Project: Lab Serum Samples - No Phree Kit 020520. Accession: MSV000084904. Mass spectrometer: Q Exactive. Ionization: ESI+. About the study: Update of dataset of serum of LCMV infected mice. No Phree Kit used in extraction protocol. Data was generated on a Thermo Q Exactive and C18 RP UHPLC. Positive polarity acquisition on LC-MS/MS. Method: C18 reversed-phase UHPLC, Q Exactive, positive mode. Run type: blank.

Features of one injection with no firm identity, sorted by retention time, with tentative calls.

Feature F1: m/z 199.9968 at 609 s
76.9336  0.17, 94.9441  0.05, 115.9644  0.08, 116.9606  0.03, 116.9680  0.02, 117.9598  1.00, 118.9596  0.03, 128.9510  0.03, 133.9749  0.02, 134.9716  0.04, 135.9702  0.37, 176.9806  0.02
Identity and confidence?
Likely inorganic or metal-containing ion. Estimated probability 0.80.

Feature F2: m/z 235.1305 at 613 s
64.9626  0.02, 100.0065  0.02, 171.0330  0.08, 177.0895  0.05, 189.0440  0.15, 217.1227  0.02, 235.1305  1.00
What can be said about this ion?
Tentative composition C12H20NaO3+. May be an in-source fragment.

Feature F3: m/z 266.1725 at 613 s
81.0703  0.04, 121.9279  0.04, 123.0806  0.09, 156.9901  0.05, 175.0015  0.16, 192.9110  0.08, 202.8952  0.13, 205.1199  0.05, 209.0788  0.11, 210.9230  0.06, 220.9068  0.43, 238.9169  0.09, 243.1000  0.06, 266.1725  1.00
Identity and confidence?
Likely inorganic or metal-containing ion. Estimated probability 0.80.
